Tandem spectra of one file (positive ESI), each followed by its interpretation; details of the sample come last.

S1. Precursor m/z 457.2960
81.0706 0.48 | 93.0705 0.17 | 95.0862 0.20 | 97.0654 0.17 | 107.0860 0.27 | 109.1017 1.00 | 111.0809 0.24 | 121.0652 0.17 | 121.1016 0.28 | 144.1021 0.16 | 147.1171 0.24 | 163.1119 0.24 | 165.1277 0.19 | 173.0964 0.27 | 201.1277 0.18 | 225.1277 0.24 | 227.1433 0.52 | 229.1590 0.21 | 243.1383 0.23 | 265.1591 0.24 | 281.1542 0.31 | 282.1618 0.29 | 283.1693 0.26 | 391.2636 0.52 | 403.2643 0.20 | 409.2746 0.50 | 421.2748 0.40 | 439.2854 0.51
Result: Small ions: 165.1277 C11H17O+, 163.1119 C11H15O+, 147.1171 C11H15+, 144.1021 C7H14NO2+, 121.1016 C9H13+, 121.0652 C8H9O+, 111.0809 C7H11O+, 109.1017 C8H13+, 107.0860 C8H11+, 97.0654 C6H9O+, 95.0862 C7H11+, 93.0705 C7H9+. Elutes at 30.8 min.

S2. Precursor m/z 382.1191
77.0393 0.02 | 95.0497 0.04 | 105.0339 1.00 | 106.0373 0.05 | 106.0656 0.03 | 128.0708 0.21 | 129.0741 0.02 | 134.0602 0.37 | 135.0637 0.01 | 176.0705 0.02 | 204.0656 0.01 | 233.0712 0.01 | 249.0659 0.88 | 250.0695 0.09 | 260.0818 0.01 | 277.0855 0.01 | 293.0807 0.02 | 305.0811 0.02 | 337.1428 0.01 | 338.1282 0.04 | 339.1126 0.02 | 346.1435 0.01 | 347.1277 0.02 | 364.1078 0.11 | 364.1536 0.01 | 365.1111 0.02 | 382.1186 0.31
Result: Small ions: 128.0708 C6H10NO2+. Elutes at 30.8 min.

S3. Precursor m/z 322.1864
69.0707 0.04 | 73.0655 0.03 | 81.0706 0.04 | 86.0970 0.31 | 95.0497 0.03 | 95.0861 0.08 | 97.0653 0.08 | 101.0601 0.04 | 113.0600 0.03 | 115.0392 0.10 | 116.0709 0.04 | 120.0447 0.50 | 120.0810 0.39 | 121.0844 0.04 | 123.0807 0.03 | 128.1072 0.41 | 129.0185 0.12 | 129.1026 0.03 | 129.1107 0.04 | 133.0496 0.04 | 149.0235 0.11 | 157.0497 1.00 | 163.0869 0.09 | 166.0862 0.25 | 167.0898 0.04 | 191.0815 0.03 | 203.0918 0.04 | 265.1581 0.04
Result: Small ions: 128.1072 C7H14NO+, 120.0810 C8H10N+, 115.0392 C5H7O3+, 97.0653 C6H9O+, 95.0861 C7H11+, 86.0970 C5H12N+. Possible markers: 120.0810 (phenylalanine immonium), 86.0970 (leucine or isoleucine immonium). Elutes at 30.7 min.

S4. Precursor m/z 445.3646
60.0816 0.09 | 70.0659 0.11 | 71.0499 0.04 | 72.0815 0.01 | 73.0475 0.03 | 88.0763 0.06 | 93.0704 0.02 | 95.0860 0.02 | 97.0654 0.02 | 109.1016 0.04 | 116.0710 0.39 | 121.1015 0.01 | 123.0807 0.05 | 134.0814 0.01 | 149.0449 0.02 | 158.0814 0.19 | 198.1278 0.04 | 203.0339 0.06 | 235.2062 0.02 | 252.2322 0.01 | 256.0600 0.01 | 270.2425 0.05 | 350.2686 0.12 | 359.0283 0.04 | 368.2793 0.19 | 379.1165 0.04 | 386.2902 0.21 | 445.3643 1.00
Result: Small ions: 158.0814 C7H12NO3+, 123.0807 C8H11O+, 116.0710 C5H10NO2+, 109.1016 C8H13+, 95.0860 C7H11+, 88.0763 C4H10NO+. Elutes at 30.7 min.

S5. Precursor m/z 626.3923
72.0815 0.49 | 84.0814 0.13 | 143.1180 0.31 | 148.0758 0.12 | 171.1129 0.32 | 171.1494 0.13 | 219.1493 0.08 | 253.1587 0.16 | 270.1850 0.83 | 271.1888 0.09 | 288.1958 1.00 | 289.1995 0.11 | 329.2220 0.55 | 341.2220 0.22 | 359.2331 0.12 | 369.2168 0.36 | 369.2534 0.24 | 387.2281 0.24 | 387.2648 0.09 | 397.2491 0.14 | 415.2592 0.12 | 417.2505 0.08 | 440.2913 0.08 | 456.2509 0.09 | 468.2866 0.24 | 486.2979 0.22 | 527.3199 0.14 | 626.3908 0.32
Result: Small ions: 171.1494 C9H19N2O+, 171.1129 C8H15N2O2+, 143.1180 C7H15N2O+, 84.0814 C5H10N+. Elutes at 31.0 min.

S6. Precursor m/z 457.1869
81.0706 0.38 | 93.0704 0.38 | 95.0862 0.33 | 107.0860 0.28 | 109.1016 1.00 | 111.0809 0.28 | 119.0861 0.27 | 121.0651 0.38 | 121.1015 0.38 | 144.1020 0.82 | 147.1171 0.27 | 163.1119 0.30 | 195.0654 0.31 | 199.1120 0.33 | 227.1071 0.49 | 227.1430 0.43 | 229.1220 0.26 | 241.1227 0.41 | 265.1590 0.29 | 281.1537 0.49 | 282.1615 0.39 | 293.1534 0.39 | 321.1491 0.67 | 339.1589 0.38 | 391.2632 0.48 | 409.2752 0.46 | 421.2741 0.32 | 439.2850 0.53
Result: Small ions: 163.1119 C11H15O+, 147.1171 C11H15+, 144.1020 C7H14NO2+, 121.1015 C9H13+, 121.0651 C8H9O+, 119.0861 C9H11+, 111.0809 C7H11O+, 109.1016 C8H13+, 107.0860 C8H11+, 95.0862 C7H11+, 93.0704 C7H9+. Elutes at 30.9 min.

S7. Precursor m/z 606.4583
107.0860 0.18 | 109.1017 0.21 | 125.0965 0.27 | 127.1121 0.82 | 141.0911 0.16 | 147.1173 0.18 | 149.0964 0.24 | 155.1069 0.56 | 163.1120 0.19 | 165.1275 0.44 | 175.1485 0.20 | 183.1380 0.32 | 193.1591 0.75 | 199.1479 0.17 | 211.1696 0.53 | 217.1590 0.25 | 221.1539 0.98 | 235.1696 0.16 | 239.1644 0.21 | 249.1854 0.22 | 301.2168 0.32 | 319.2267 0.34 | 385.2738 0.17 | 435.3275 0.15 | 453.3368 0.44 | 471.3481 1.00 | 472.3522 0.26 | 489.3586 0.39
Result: Small ions: 165.1275 C11H17O+, 163.1120 C11H15O+, 155.1069 C9H15O2+, 149.0964 C10H13O+, 147.1173 C11H15+, 141.0911 C8H13O2+, 127.1121 C8H15O+, 125.0965 C8H13O+, 109.1017 C8H13+, 107.0860 C8H11+. Elutes at 30.7 min.

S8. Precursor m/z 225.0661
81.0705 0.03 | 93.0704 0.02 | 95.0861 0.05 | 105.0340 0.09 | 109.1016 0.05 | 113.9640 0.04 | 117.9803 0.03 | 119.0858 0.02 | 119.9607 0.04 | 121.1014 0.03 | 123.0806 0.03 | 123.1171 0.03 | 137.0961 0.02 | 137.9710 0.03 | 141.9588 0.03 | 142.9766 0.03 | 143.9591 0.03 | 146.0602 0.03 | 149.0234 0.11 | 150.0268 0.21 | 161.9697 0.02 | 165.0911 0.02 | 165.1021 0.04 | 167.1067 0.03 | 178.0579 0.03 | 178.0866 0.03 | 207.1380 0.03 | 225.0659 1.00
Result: Small ions: 137.0961 C9H13O+, 123.0806 C8H11O+, 121.1014 C9H13+, 119.0858 C9H11+, 109.1016 C8H13+, 95.0861 C7H11+, 93.0704 C7H9+. Elutes at 30.9 min.

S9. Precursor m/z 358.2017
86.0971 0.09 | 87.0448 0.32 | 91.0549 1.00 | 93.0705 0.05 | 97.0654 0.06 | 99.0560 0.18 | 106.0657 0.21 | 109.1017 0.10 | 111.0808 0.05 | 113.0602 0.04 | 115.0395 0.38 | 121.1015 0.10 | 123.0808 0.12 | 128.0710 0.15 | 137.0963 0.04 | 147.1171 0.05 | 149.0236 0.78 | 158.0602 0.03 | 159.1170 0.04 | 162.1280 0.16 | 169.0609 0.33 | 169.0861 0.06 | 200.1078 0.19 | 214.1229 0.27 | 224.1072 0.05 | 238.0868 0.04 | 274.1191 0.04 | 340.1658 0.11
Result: Small ions: 162.1280 C11H16N+, 147.1171 C11H15+, 128.0710 C6H10NO2+, 123.0808 C8H11O+, 121.1015 C9H13+, 115.0395 C5H7O3+, 109.1017 C8H13+, 106.0657 C7H8N+, 97.0654 C6H9O+. Elutes at 30.9 min.

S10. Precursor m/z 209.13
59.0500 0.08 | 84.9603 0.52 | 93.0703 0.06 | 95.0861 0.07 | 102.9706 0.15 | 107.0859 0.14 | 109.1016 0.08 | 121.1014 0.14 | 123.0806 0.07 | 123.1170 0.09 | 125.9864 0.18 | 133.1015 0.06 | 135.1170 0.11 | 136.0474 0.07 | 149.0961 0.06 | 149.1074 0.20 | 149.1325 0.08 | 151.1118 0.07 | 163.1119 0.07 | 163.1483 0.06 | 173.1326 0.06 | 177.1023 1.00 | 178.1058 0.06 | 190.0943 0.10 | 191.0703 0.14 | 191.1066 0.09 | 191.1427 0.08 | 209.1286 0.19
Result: Small ions: 173.1326 C13H17+, 163.1119 C11H15O+, 151.1118 C10H15O+, 149.1074 C9H13N2+, 149.0961 C10H13O+, 135.1170 C10H15+, 133.1015 C10H13+, 123.1170 C9H15+, 123.0806 C8H11O+, 121.1014 C9H13+, 109.1016 C8H13+, 107.0859 C8H11+, 95.0861 C7H11+, 93.0703 C7H9+. Elutes at 31.1 min.

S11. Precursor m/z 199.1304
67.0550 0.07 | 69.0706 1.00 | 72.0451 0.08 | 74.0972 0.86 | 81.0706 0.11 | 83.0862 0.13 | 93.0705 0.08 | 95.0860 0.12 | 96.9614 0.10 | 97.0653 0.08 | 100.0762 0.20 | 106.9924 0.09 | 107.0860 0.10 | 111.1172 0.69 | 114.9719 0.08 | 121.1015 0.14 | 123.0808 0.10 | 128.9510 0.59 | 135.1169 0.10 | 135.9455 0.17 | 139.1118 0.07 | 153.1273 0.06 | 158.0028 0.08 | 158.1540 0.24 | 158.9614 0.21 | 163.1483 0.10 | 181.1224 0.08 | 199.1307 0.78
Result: Small ions: 123.0808 C8H11O+. Elutes at 31.0 min.

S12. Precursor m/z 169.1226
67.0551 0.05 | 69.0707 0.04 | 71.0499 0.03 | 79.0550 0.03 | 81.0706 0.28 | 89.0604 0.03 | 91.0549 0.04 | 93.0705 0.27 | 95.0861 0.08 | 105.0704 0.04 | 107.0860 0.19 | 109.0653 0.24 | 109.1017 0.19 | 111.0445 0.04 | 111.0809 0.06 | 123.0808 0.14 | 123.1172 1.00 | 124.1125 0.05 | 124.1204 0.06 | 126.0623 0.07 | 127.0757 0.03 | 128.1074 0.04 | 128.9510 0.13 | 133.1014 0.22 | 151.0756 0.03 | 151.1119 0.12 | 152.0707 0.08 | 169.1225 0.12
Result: Small ions: 151.1119 C10H15O+, 123.1172 C9H15+, 123.0808 C8H11O+, 111.0809 C7H11O+, 109.1017 C8H13+, 109.0653 C7H9O+, 107.0860 C8H11+, 95.0861 C7H11+, 93.0705 C7H9+. Elutes at 31.1 min.

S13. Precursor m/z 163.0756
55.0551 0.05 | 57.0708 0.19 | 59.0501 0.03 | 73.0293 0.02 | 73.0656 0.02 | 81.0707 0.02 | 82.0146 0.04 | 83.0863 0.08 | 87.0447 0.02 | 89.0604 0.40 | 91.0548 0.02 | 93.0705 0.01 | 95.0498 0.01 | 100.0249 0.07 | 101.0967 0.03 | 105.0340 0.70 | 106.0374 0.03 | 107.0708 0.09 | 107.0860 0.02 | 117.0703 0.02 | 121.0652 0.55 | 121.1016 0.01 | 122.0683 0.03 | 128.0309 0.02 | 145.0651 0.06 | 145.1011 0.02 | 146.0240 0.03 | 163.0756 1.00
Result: Small ions: 121.0652 C8H9O+. Elutes at 30.8 min.

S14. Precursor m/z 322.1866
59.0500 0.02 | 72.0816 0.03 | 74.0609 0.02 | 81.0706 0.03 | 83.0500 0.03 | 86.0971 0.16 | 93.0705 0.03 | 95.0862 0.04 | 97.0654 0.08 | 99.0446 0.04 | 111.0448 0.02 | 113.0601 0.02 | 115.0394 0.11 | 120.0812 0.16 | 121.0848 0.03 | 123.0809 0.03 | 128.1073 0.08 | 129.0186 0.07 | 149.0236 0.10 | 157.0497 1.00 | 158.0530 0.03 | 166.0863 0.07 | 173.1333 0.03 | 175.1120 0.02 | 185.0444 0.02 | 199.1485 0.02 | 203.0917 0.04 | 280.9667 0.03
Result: Small ions: 128.1073 C7H14NO+, 120.0812 C8H10N+, 115.0394 C5H7O3+, 97.0654 C6H9O+, 86.0971 C5H12N+. Possible markers: 120.0812 (phenylalanine immonium), 86.0971 (leucine or isoleucine immonium). Elutes at 31.0 min.

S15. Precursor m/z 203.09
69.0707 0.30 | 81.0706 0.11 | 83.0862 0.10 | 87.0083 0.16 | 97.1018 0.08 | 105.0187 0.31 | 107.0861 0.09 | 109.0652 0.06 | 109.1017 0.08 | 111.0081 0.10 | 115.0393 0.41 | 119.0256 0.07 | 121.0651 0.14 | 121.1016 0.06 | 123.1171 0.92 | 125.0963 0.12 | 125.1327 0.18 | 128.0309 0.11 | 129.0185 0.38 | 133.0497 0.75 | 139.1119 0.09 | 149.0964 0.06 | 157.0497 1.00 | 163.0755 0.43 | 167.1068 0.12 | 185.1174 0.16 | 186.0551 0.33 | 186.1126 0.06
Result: Small ions: 157.0497 C7H9O4+, 133.0497 C5H9O4+, 129.0185 C5H5O4+, 125.0963 C8H13O+, 115.0393 C5H7O3+, 109.0652 C7H9O+, 105.0187 C3H5O4+. Elutes at 30.8 min.

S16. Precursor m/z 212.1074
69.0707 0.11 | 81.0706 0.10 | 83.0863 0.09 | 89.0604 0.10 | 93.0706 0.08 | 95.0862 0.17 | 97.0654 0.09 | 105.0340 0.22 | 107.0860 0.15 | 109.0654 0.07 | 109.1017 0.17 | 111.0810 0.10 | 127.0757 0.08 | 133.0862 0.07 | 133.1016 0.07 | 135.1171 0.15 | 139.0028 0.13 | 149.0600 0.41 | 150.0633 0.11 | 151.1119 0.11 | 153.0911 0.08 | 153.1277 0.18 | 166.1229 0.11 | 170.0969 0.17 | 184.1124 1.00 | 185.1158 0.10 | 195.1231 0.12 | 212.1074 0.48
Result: Small ions: 170.0969 C12H12N+, 135.1171 C10H15+, 133.1016 C10H13+, 133.0862 C6H13O3+. Elutes at 30.8 min.

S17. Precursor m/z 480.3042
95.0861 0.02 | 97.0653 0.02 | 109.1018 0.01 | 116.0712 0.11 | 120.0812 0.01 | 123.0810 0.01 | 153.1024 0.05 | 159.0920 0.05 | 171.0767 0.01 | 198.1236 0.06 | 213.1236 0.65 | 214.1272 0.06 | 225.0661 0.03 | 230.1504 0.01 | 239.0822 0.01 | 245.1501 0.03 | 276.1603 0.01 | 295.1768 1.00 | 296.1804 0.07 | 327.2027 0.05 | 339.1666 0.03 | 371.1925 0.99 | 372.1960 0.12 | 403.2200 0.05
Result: Small ions: 159.0920 C10H11N2+, 153.1024 C8H13N2O+, 116.0712 C5H10NO2+. Elutes at 30.9 min.

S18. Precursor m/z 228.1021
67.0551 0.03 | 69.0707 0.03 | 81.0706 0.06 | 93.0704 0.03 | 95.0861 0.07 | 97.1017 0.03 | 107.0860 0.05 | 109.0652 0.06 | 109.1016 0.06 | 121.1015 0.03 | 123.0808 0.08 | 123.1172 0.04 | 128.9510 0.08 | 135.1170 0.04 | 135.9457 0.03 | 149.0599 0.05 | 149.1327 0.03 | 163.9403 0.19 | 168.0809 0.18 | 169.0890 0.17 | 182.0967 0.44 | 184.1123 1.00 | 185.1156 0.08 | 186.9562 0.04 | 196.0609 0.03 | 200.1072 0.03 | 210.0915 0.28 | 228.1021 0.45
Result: Small ions: 109.0652 C7H9O+, 95.0861 C7H11+. Elutes at 31.0 min.

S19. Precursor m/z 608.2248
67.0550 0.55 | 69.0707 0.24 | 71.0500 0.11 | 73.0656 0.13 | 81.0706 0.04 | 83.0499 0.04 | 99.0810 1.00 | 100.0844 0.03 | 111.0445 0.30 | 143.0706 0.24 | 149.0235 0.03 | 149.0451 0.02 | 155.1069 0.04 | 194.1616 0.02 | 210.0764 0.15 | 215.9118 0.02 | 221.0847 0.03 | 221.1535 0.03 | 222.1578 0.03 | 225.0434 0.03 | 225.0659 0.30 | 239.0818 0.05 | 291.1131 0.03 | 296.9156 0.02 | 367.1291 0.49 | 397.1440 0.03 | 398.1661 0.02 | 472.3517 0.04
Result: Small ions: 143.0706 C7H11O3+, 111.0445 C6H7O2+, 99.0810 C6H11O+. Elutes at 30.9 min.

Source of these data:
Organism or sample type: Aspergillus terreus
Acquired on: Q Exactive
Data set: FAC-MS A terreus
Accession: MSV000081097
